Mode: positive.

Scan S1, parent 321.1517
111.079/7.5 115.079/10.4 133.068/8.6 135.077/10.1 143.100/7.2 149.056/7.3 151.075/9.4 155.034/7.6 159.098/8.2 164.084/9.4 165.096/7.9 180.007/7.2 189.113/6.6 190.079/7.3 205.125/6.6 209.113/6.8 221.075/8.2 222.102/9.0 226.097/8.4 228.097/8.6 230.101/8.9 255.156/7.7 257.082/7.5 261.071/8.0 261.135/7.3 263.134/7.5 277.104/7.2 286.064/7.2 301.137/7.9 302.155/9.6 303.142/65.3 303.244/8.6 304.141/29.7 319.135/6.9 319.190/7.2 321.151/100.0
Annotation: Neutral losses: H2O to 303.142, C6H10O5 to 159.098. It comes off at 151 s.

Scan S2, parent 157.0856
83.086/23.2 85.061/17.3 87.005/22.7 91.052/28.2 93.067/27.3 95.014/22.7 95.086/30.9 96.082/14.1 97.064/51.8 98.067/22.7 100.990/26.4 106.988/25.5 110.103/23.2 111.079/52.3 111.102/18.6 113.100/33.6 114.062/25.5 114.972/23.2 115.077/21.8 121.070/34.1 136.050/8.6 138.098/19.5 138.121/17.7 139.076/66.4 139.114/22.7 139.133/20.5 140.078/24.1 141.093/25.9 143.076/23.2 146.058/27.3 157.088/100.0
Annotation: Neutral losses: H2O to 139.076, CH2O2 to 111.079, C2H4O2 to 97.064, C2H2O3 to 83.086. Fragments with one fitting formula: 95.086 C7H11+, 83.086 C6H11+. It comes off at 154 s.

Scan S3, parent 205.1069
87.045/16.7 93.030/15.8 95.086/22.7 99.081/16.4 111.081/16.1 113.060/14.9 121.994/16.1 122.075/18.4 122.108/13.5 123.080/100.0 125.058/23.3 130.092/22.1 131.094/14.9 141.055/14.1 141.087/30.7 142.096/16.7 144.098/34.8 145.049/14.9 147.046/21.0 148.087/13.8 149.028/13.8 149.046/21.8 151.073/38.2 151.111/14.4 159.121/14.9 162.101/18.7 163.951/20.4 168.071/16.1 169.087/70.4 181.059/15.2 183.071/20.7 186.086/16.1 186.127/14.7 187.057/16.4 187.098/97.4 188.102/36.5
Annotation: Ion formula probably C9H17O5+. It comes off at 156 s.

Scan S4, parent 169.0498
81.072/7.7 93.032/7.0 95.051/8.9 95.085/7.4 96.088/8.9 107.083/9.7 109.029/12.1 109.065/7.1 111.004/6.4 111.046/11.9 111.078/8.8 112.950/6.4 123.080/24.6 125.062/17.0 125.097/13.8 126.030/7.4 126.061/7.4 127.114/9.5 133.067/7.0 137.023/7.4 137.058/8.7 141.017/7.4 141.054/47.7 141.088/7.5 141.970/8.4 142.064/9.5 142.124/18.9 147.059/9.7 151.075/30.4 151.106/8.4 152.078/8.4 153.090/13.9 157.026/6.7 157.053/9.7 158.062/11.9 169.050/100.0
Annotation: Composition C8H9O4+; not identified further. It comes off at 161 s.

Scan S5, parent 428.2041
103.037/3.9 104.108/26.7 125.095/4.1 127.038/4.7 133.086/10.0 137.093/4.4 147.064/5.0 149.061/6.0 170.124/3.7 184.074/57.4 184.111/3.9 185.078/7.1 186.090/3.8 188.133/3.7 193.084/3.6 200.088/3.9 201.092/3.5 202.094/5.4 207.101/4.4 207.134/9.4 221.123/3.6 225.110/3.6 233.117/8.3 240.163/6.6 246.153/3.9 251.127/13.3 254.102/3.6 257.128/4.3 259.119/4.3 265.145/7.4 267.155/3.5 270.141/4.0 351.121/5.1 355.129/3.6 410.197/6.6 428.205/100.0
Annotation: Fragments with one fitting formula: 104.108 C5H14NO+. Often a marker: 104.108 (choline); isomers are possible. Tentative formulas, best first: C19H30N3O8+ (score 0.37, explains 92%). It comes off at 185 s.

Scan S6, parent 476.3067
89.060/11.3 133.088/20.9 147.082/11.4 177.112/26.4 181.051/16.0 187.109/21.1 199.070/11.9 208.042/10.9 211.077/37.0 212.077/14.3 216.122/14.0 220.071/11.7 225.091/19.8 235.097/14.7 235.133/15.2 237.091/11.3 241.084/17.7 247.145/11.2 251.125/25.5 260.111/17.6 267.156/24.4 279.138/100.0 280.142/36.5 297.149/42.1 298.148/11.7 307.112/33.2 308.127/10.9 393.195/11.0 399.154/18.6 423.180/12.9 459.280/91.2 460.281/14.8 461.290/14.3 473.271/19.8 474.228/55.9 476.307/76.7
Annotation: Ion formula probably C20H46NO11+. This scan alone may not settle the call. It comes off at 189 s.

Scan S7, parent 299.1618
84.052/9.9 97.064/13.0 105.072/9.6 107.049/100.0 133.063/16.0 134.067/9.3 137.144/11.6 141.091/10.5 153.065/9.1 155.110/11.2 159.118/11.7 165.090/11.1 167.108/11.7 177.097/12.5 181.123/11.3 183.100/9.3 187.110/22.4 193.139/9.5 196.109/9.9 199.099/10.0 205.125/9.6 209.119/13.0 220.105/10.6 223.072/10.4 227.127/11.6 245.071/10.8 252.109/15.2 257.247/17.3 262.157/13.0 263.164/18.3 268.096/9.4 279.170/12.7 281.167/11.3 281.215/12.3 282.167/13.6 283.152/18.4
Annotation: Ion formula probably C17H24NaO3+. It comes off at 211 s.

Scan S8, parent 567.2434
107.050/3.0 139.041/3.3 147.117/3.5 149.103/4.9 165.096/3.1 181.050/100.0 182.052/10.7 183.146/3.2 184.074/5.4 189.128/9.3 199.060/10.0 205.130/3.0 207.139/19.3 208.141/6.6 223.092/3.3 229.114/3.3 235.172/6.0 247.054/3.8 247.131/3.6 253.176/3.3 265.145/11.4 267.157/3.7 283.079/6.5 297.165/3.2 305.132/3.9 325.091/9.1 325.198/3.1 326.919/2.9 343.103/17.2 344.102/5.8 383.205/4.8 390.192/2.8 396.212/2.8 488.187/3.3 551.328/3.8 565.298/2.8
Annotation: Ion formula probably C28H39O12+. Confidence 0.54. It comes off at 218 s.
Annotated peaks: 181.050 C9H9O4+; 189.128 C13H17O+; 199.060 C9H11O5+; 207.139 C13H19O2+; 265.145 C15H21O4+; 325.091 C15H17O8+; 343.103 C15H19O9+; 383.205 C20H31O7+

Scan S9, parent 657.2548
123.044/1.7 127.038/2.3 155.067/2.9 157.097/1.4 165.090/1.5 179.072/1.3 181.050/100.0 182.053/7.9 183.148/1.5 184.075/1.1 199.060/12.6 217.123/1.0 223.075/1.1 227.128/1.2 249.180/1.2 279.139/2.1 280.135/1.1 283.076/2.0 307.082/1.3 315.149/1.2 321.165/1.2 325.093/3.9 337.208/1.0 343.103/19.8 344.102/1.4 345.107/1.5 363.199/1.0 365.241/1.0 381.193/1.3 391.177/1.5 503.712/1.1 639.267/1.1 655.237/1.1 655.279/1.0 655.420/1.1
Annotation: Ion formula probably C34H41O13+. Confidence 0.83. It comes off at 221 s.
Annotated peaks: 181.050 C9H9O4+; 199.060 C9H11O5+; 343.103 C15H19O9+

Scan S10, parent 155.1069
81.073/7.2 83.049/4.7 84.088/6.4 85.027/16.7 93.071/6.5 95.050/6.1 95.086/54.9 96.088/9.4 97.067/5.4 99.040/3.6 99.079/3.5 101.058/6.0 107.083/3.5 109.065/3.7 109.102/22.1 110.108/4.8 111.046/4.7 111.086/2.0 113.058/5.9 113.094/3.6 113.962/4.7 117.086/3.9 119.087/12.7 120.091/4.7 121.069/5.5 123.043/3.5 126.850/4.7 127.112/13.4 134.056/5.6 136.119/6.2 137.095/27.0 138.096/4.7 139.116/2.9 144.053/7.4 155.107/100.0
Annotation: C9H15O2+; most likely C9H14O2 as [M+H]+. No structure assigned. Class: Lactones. This scan alone may not settle the call. Confidence 0.92. It comes off at 229 s.
Annotated peaks: 83.049 C5H7O+ (C4H8O lost); 95.050 C6H7O+ (C3H8O lost); 95.086 C7H11+ (C2H4O2 lost); 109.065 C7H9O+ (C2H6O lost); 109.102 C8H13+ (CH2O2 lost); 119.087 C9H11+ (2 H2O lost); 127.112 C8H15O+ (CO lost); 137.095 C9H13O+ (H2O lost); 155.107 C9H15O2+ (precursor)
Possible structures for C9H14O2 [M+H]+ (probability): Octahydrocoumarin, trans-(-)-, O=C1CCC2CCCCC2O1 30%; 5-pent-1-enyloxolan-2-one, CCCC=CC1CCC(=O)O1 16%; 5-(3-methylbut-1-enyl)oxolan-2-one, CC(C)C=CC1CCC(=O)O1 4%; 5-(2,2-dimethylcyclopropyl)oxolan-2-one, CC1(C)CC1C1CCC(=O)O1 3%; none of these 47%

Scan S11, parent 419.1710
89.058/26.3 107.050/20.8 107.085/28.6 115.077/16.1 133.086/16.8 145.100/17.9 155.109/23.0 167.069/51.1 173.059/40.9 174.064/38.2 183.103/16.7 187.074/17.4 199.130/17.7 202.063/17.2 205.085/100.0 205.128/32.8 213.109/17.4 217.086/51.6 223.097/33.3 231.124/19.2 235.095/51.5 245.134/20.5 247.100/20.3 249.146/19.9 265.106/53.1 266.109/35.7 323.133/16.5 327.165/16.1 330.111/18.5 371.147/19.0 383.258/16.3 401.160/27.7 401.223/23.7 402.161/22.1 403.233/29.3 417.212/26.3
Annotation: [M+H]+ of C22H26O8; best candidate, uncertain: syringaresinol, COc1cc(C2OCC3C(c4cc(OC)c(O)c(OC)c4)OCC23)cc(OC)c1O. It comes off at 241 s.

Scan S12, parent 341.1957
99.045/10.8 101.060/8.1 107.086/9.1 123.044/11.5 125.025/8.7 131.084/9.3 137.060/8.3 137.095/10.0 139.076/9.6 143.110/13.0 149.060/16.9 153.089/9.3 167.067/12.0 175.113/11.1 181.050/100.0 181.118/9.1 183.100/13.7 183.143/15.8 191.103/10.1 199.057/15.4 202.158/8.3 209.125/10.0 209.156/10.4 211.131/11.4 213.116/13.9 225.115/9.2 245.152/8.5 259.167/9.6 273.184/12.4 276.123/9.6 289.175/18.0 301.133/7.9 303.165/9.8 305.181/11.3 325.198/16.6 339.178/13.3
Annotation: Ion formula probably C18H29O6+. It comes off at 245 s.

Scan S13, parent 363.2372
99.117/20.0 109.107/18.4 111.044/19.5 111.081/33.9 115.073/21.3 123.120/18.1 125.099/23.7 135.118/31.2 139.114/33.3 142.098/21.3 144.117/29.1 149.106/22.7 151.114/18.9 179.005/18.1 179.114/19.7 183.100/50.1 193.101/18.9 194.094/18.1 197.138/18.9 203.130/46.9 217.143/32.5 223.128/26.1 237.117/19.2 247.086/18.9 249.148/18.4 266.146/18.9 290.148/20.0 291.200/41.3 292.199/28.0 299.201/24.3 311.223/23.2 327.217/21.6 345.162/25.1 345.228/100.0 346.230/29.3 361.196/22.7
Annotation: Neutral losses: H2O to 345.228, 2 H2O to 327.217. Fragments with one fitting formula: 111.081 C7H11O+, 99.117 C7H15+. It comes off at 245 s.

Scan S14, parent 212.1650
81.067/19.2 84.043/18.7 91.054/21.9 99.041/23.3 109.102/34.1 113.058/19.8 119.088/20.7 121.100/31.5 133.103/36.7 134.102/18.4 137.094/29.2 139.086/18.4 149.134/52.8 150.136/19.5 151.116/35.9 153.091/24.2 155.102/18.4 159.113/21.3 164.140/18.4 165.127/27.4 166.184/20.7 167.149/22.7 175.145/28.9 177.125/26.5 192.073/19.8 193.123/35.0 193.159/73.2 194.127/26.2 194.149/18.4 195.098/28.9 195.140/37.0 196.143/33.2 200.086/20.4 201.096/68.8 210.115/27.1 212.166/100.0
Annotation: Composition C12H22NO2+; not identified further. Some main peaks are unassigned, so the spectrum may be mixed. It comes off at 246 s.

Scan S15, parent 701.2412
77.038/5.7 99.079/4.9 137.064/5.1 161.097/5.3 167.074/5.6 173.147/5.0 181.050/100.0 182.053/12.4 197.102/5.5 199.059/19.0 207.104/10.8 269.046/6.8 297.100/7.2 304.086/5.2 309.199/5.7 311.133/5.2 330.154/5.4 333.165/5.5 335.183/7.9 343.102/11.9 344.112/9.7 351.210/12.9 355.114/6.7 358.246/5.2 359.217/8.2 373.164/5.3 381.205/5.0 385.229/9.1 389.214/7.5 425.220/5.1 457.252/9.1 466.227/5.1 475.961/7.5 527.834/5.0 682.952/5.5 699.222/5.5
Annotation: C35H41O15+; most likely C35H40O15 as [M+H]+. No structure assigned. This scan alone may not settle the call. Confidence 0.75. It comes off at 248 s.
Annotated peaks: 77.038 C6H5+; 161.097 C11H13O+; 181.050 C9H9O4+; 197.102 C7H17O6+; 199.059 C9H11O5+; 269.046 C15H9O5+; 311.133 C12H23O9+; 333.165 C26H21+; 335.183 C19H27O5+; 343.102 C15H19O9+; 351.210 C27H27+; 373.164 C21H25O6+; 381.205 C24H29O4+; 389.214 C26H29O3+; 425.220 C22H33O8+
Possible structures for C35H40O15 [M+H]+ (probability): COc1cc(C2OCC3C(c4ccc(OC5OC(COC(=O)c6cc(OC)c(O)c(OC)c6)C(O)C(O)C5O)c(OC)c4)OCC23)ccc1O (in silico) 13%; none of these 87%

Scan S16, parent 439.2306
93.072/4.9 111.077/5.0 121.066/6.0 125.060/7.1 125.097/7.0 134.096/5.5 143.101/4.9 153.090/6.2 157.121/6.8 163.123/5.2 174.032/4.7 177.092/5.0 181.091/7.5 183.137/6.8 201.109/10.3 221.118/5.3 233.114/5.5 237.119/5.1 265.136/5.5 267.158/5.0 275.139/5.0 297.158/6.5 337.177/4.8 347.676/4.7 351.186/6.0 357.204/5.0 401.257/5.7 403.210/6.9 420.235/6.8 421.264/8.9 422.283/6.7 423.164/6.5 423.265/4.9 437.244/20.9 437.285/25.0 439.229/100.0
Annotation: Neutral losses: 2 H2O to 403.210. Fragments with one fitting formula: 163.123 C10H15N2+, 134.096 C9H12N+, 125.097 C8H13O+, 125.060 C7H9O2+. It comes off at 249 s.

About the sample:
Listed for the study as a whole: Homo sapiens, environmental samples
Instrument: maXis
Preparation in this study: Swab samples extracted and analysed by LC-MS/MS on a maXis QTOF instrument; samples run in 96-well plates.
Material: house wall surface
Data set: Amazon skin and environmental samples
Tags: Amazon, skin, environment
MassIVE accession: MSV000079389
